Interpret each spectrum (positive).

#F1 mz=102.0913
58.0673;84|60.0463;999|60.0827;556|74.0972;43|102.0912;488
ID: Tentative composition C5H12NO+. Eluted at 7.0 min.

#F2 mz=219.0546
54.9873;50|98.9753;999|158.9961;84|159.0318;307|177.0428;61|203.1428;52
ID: Reads as metal adduct ion. (p = 0.60). Eluted at 7.0 min.

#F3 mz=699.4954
439.2030;27|495.2632;84|551.3267;59|579.5311;229 <C35H72NaO4+>|601.5151;273 <C37H70NaO4+ (H3PO4 lost)>|607.3922;39|699.4919;999 <C37H73NaO8P+ (precursor)>
ID: A weak lead: PA 34:0, C37H73O8P, [M+Na]+. Another ion of the same compound would help confirm this. (p = 0.63). Eluted at 7.6 min.

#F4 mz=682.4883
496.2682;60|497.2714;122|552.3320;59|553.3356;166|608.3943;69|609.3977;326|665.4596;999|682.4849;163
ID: Precursor loses NH3 to 665.4596. Eluted at 7.7 min.

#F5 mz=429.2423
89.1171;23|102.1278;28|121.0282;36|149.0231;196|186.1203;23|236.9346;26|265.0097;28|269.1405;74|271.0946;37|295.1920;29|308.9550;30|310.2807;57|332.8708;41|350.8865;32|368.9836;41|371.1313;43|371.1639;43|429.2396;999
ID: By mass alone: 102.1278 C6H16N+. Eluted at 7.9 min.

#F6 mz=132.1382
58.0663;162|72.0809;78 <C4H10N+ (C3H8O lost)>|86.0968;999 <C5H12N+ (C2H6O lost)>|90.0913;64 <C4H12NO+ (C3H6 lost)>|100.1118;70 <C6H14N+ (CH4O lost)>|114.1275;74 <C7H16N+ (H2O lost)>|132.1376;915 <C7H18NO+ (precursor)>
ID: Ion C7H18NO+, likely [M+H]+ of C7H17NO; structure open. Class: Organonitrogen compounds. (p = 0.78). Eluted at 7.9 min.
Chance of each structure for C7H17NO [M+H]+: 0.13 N-methyl-N-propylpropan-1-amine oxide, CCC[N+](C)([O-])CCC (in silico); 0.87 something else

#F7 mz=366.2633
88.0760;158 <C4H10NO+>|88.1125;999 <C5H14N+>|366.2631;64 <C21H36NO4+ (precursor)>
ID: Tentative composition C21H36NO4+. (p = 0.85). Eluted at 9.6 min.

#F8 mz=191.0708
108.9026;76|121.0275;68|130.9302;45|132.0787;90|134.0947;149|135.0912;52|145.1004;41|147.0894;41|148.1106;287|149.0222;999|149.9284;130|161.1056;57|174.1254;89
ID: Formula candidates: C11H11O3+ (26% of fragment height). Eluted at 9.7 min.

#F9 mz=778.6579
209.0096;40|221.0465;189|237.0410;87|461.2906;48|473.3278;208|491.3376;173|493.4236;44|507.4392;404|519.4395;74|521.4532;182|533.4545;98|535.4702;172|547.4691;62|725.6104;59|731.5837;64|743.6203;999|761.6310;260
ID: Precursor loses NH3 to 761.6310, H2O + NH3 to 743.6203. Eluted at 9.7 min.

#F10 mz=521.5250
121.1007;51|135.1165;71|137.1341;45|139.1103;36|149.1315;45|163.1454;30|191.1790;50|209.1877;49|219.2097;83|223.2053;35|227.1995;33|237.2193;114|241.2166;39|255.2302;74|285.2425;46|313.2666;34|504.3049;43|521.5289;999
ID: By mass alone: 149.1315 C11H17+, 135.1165 C10H15+, 121.1007 C9H13+. Eluted at 9.9 min.

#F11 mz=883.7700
579.5347;259 <C37H71O4+>|601.5159;279|871.7696;999|883.7682;599 <C55H104NaO6+ (precursor)>
ID: Tentative composition C55H104NaO6+. Eluted at 10.9 min.

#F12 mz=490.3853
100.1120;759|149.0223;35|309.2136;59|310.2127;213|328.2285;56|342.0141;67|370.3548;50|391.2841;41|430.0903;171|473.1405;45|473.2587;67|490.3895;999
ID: By mass alone: 100.1120 C6H14N+. Formula candidates: C30H52NO4+ (43% of fragment height). Eluted at 11.1 min.

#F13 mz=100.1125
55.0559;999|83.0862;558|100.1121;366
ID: Composition C6H14N+; not identified further. Eluted at 11.2 min.

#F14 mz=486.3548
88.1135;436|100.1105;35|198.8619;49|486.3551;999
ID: Tentative composition C28H49NNaO4+. Another ion of the same compound would help confirm this. Eluted at 12.1 min.

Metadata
Preparation in this study: Serum lipid extraction.
Material: lipid standards
Method: LC-QTOF positive mode
Run type: standard
Data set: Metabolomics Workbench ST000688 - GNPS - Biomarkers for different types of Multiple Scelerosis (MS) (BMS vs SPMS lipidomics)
Keywords: Metabolomics Workbench, ST000688, MS analysis
Accession: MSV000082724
